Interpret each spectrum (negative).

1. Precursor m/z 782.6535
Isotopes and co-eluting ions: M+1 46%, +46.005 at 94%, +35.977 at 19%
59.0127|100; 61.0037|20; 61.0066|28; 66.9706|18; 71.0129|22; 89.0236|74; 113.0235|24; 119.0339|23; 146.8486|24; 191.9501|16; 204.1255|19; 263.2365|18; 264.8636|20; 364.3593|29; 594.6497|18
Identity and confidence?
Ion formula C46H88NO8-; adduct and structure open. A better scan would help confirm this. tR 727 s.

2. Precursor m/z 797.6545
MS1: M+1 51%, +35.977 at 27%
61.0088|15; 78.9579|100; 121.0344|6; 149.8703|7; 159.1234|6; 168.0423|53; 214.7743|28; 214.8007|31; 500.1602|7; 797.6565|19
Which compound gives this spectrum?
Ion formula probably C46H90N2O6P-. tR 726 s.

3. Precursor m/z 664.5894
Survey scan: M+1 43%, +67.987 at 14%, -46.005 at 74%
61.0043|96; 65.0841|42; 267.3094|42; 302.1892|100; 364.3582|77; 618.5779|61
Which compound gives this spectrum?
Ion formula probably C41H78NO5-. tR 718 s.

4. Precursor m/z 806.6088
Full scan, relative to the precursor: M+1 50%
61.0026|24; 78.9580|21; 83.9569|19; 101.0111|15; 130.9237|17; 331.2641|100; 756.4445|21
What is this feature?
Ion formula probably C47H85NO7P-. A better scan would help confirm this. tR 721 s.

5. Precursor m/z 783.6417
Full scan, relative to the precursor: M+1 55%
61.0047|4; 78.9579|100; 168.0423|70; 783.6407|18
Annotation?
Ion formula probably C45H88N2O6P-. tR 696 s.

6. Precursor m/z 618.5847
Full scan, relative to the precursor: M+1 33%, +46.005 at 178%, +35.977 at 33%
61.0037|12; 61.0066|14; 235.2060|30; 261.2235|23 "C18H29O-"; 321.3185|27 "C22H41O-"; 338.3427|11 "C22H44NO-"; 364.3593|100 "C24H46NO-"; 379.4543|10; 588.5761|11 "C39H74NO2- loss of CH2O"; 618.5808|12 "precursor"
Which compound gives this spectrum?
A weak lead: Cer 40:2;O2, C40H77NO3, [M-H]-. (p = 0.63). tR 719 s.

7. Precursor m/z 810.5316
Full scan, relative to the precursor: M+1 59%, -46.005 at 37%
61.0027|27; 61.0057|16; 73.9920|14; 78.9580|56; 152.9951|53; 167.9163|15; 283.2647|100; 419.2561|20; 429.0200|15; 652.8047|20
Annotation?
Ion formula C44H77NO10P-; adduct and structure open. tR 690 s.

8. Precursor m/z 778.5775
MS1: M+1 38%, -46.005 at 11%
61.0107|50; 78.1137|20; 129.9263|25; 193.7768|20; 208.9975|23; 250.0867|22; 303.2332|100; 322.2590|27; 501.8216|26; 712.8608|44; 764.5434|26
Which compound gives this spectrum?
Ion formula C45H81NO7P-; adduct and structure open. A better scan would help confirm this. Some main peaks are unassigned, so the spectrum may be mixed. tR 704 s.

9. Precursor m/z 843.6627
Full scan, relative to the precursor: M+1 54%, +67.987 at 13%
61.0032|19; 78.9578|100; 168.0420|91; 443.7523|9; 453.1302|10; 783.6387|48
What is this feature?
Ion formula probably C47H92N2O8P-. tR 696 s.

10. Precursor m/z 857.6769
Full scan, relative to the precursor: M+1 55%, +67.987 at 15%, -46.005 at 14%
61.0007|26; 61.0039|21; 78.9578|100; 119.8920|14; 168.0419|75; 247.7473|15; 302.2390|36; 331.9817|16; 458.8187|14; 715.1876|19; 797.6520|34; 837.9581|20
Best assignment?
Ion formula C48H94N2O8P-; adduct and structure open. A better scan would help confirm this. tR 731 s.

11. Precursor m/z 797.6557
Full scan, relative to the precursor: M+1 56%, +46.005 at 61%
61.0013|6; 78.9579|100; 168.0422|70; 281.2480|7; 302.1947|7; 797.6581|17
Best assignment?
Ion formula C46H90N2O6P-; adduct and structure open. Another ion of the same compound would help confirm this. tR 702 s.

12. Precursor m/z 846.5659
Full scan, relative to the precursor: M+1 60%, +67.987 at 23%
59.0127|11; 61.0034|10; 78.9580|17; 89.0235|10; 109.1463|5; 140.0106|7; 230.0193|6; 259.2445|11 "C19H31-"; 303.2325|100 "C18H32NaO2-"; 492.3474|9; 556.4382|6
What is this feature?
Likely the lipid PE O-40:5 (C45H82NO7P, [M-H+HCOONa]-). Another ion of the same compound would help confirm this. (p = 0.85). tR 698 s.

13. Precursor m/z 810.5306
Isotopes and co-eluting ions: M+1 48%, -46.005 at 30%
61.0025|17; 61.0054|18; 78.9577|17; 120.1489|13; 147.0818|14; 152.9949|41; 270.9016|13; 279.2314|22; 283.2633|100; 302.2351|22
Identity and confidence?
Ion formula probably C44H77NO10P-. This spectrum alone may not be enough to confirm it. tR 700 s.

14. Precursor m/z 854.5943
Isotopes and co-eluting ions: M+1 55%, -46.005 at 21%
61.0010|43; 148.0256|19 "C4H6NO5-"; 283.2650|59 "C18H35O2-"; 302.1820|34; 303.2341|100 "C20H31O2-"; 447.2462|22; 730.6163|23; 832.8157|25
Which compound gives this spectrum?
Ion formula probably C47H85NO10P-. A better scan would help confirm this. (p = 0.82). tR 690 s.

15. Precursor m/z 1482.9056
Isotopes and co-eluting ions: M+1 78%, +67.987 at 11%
113.0233|20 "C3H3N3O2-•"; 158.0451|17; 165.0886|17 "C5H13N2O4-"; 168.9454|16; 281.2472|37; 306.0835|100 "C11H16NO9-"; 1064.0153|20; 1482.8895|44
Identity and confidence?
[M-H]- of C73H133N3O27; a weak lead is CCCCCCCCCCCCCC=CC(O)C(COC1OC(CO)C(OC2OC(CO)C(OC3OC(CO)C(O)C(O)C3NC(C)=O)C(OC3(C(=O)O)CC(O)C(NC(=O)CO)C(C(O)C(O)CO)O3)C2O)C(O)C1O)NC(=O)CCCCCCCCCCCCCCCCCCCCCCC or something close to it. A better scan would help confirm this. (p = 0.51). tR 699 s.
Structure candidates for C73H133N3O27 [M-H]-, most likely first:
  CCCCCCCCCCCCCC=CC(O)C(COC1OC(CO)C(OC2OC(CO)C(OC3OC(CO)C(O)C(O)C3NC(C)=O)C(OC3(C(=O)O)CC(O)C(NC(=O)CO)C(C(O)C(O)CO)O3)C2O)C(O)C1O)NC(=O)CCCCCCCCCCCCCCCCCCCCCCC: 14%
  not listed: 86%

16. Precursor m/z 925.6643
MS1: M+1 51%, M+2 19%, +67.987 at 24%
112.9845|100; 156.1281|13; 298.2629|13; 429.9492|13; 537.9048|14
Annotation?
Ion formula probably C49H95N2NaO10P-. Another ion of the same compound would help confirm this. tR 715 s.

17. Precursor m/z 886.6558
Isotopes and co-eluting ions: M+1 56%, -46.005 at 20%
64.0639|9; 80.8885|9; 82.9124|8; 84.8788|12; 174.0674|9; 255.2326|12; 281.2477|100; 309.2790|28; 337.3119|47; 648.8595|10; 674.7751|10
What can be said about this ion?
Ion formula probably C49H93NO10P-. A better scan would help confirm this. tR 700 s.

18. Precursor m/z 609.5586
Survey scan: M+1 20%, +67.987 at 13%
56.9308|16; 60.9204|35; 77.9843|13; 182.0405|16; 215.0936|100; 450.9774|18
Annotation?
Ion formula probably C37H73N2O4-. Another ion of the same compound would help confirm this. tR 695 s.

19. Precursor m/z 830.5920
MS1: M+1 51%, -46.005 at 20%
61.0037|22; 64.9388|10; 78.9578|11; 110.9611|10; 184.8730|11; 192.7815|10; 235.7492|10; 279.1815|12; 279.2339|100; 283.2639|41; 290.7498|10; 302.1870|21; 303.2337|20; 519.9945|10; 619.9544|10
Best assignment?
Ion formula C45H85NO10P-; adduct and structure open. A better scan would help confirm this. tR 699 s.

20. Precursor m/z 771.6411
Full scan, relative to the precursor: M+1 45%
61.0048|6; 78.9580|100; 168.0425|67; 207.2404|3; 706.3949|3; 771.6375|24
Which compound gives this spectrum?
Ion formula probably C44H88N2O6P-. A better scan would help confirm this. tR 724 s.

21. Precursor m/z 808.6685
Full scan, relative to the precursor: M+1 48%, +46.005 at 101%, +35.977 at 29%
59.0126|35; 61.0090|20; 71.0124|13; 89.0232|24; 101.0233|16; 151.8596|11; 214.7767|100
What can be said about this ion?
Ion formula probably C48H90NO8-. Some main peaks are unassigned, so the spectrum may be mixed. tR 723 s.

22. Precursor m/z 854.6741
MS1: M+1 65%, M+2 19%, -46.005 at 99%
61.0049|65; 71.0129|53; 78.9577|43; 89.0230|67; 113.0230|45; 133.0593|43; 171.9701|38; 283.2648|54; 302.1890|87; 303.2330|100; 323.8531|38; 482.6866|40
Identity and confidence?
Ion formula probably C49H92NO10-. tR 723 s.

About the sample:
Organism: Mus musculus
Instrument: Thermo Q Exactive HF-X Orbitrap
Study design: Mice carrying the p53 K316P mutation, which shifts p53 toward the cytoplasm, show higher liver lipid levels. Liver lipidomics compared four wild type and four K316P mutant mice to probe the mechanism.
This injection: method: reversed phase C18 lipidomics, positive/negative switching; extract: water/methanol/MTBE liquid-liquid partition; material: liver; strain: C57BL/6J; genotype: p53 K316P mutant
Title: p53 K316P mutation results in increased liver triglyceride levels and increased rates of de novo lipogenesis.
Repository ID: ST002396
